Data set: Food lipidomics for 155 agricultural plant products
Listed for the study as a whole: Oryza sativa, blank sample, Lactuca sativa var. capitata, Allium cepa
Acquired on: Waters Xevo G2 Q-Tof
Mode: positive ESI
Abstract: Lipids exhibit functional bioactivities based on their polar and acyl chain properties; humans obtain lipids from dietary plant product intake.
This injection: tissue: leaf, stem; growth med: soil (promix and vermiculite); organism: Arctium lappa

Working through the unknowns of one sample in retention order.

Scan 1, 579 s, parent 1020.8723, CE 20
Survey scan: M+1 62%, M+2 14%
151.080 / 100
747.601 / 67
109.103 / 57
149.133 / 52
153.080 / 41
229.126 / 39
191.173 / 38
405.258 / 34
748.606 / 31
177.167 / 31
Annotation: Small ions: 149.133 C11H17+. No confident formula. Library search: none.

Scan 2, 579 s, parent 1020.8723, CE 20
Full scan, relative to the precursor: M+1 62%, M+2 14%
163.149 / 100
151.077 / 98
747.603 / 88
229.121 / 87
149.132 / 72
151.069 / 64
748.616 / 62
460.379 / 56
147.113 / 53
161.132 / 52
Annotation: Small ions: 163.149 C12H19+, 161.132 C12H17+, 149.132 C11H17+. No confident formula. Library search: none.

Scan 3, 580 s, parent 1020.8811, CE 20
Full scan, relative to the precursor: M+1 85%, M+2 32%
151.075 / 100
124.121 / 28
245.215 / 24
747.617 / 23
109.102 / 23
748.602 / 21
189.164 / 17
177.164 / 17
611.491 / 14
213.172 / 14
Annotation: Small ions: 109.102 C8H13+. No confident formula. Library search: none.

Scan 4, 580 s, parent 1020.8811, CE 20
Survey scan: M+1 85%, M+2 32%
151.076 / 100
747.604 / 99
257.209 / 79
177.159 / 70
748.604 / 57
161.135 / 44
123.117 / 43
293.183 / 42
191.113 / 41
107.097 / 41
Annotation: Small ions: 123.117 C9H15+. No confident formula. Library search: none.

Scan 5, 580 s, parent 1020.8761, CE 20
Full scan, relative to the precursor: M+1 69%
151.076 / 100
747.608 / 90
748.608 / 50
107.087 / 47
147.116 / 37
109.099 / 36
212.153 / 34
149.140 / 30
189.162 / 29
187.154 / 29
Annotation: Small ions: 151.076 C9H11O2+, 149.140 C5H17N4O+. No confident formula. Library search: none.

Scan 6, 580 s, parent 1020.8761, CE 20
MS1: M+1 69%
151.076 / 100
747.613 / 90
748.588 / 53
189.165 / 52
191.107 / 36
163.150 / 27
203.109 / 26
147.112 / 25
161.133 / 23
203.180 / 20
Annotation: Small ions: 161.133 C12H17+, 147.112 C6H15N2O2+. No confident formula. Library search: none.

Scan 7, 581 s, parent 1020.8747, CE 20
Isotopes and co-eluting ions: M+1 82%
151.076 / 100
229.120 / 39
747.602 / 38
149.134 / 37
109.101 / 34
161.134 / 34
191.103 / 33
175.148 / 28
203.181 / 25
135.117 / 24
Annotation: Small ions: 151.076 C9H11O2+, 135.117 C10H15+, 109.101 C8H13+. No confident formula. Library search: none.

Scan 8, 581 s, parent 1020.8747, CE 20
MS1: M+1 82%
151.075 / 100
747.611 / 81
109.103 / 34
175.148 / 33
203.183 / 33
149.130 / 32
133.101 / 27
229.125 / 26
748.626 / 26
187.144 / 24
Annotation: Small ions: 133.101 C10H13+. No confident formula. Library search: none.

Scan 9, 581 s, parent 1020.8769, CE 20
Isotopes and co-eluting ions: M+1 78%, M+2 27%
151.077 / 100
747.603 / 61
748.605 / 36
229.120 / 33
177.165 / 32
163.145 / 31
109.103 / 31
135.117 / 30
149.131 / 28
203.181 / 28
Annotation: Small ions: 135.117 C10H15+. No confident formula. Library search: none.

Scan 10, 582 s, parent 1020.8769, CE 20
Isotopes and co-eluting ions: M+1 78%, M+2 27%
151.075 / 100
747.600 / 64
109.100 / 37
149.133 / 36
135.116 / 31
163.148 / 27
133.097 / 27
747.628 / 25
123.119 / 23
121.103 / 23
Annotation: Small ions: 163.148 C12H19+, 149.133 C11H17+, 135.116 C10H15+, 133.097 C5H13N2O2+. No confident formula. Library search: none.

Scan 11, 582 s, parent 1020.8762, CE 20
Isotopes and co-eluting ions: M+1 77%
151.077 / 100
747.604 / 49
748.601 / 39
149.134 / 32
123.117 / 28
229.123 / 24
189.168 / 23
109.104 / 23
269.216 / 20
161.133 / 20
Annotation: Small ions: 161.133 C12H17+, 123.117 C9H15+. No confident formula. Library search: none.

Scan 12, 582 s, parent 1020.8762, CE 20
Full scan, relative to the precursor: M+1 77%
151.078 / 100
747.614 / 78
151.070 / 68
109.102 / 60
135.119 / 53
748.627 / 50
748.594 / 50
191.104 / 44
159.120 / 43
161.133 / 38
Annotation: Small ions: 161.133 C12H17+, 109.102 C8H13+. No confident formula. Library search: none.

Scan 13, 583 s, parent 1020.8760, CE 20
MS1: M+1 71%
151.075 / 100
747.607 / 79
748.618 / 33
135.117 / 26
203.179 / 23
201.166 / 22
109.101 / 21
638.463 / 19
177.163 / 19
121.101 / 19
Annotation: Small ions: 135.117 C10H15+, 121.101 C9H13+, 109.101 C8H13+. No confident formula. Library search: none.

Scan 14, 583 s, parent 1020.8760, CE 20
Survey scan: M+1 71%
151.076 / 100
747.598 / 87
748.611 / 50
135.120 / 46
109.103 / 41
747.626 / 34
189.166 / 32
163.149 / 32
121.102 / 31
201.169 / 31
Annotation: Small ions: 163.149 C12H19+. No confident formula. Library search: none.

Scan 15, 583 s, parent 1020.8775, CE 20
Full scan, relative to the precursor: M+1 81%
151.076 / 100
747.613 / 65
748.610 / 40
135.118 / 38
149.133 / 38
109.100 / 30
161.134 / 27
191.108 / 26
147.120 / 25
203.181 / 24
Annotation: Small ions: 151.076 C9H11O2+, 149.133 C11H17+, 135.118 C10H15+. No confident formula. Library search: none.

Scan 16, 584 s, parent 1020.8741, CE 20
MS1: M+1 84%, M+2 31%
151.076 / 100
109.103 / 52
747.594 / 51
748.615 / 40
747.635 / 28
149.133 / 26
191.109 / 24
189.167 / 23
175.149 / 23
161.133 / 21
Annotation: Small ions: 161.133 C12H17+, 149.133 C11H17+. No confident formula. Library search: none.

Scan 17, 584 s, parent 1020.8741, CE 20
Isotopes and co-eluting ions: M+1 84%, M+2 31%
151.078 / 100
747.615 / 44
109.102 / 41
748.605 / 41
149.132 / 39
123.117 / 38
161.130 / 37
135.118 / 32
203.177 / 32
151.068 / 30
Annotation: Small ions: 149.132 C11H17+, 123.117 C9H15+, 109.102 C8H13+. No confident formula. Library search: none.

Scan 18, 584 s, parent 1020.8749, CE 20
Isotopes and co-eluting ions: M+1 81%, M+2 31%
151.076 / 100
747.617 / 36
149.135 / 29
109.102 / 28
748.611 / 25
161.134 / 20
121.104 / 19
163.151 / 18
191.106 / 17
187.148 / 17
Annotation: No confident formula. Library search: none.

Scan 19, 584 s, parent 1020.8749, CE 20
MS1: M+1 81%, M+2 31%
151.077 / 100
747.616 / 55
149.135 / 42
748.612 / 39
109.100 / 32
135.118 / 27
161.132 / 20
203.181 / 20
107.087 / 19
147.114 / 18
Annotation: Small ions: 161.132 C12H17+, 135.118 C10H15+, 107.087 C8H11+. No confident formula. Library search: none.

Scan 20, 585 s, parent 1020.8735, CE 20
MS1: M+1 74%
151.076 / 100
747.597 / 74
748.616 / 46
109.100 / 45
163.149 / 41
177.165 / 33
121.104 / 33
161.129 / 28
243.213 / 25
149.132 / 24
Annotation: Small ions: 163.149 C12H19+, 149.132 C11H17+. No confident formula. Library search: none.

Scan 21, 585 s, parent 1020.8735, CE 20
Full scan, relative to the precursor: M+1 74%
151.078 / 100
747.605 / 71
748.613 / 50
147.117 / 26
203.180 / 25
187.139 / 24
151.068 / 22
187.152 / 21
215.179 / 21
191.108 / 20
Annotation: Small ions: 147.117 C11H15+. No confident formula. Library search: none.

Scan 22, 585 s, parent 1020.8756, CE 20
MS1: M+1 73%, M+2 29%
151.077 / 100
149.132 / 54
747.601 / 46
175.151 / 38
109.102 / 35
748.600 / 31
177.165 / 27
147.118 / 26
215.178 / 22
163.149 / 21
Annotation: Small ions: 163.149 C12H19+, 149.132 C11H17+, 147.118 C11H15+, 109.102 C8H13+. No confident formula. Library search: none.

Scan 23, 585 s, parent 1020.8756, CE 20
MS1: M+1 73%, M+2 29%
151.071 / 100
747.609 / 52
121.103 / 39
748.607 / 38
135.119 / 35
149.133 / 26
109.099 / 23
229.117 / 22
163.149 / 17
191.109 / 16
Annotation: Small ions: 163.149 C12H19+, 149.133 C11H17+. No confident formula. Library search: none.

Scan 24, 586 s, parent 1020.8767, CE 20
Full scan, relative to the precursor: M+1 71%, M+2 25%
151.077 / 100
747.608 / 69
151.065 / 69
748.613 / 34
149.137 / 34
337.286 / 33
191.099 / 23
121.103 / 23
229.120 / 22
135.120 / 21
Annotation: No confident formula. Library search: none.

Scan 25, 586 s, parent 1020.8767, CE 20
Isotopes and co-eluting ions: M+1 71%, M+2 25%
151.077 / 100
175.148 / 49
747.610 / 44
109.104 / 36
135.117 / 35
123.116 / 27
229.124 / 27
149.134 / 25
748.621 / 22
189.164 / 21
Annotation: Small ions: 135.117 C10H15+. No confident formula. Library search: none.

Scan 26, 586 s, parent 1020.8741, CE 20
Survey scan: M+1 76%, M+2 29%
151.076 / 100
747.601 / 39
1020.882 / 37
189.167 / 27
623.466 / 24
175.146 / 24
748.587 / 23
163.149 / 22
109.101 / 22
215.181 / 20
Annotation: Small ions: 163.149 C12H19+, 151.076 C9H11O2+, 109.101 C8H13+. No confident formula. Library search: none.

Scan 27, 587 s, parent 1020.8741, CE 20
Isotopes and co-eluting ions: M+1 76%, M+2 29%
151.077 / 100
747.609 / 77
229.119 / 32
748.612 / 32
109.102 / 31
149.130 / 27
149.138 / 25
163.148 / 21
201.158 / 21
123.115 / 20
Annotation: Small ions: 163.148 C12H19+, 109.102 C8H13+. No confident formula. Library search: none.

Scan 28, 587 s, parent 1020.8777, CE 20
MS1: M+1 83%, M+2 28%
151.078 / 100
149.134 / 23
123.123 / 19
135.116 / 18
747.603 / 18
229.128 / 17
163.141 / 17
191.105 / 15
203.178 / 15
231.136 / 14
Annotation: Small ions: 135.116 C10H15+. No confident formula. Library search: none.

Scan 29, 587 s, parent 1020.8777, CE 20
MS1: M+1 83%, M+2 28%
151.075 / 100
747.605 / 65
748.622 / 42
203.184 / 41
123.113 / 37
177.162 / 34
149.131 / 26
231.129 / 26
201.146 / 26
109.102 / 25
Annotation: Small ions: 109.102 C8H13+. No confident formula. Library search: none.

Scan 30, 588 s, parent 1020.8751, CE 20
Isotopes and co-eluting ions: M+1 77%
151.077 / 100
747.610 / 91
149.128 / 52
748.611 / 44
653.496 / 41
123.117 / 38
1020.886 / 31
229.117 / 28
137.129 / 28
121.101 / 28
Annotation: Small ions: 149.128 C6H17N2O2+, 123.117 C9H15+, 121.101 C9H13+. No confident formula. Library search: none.
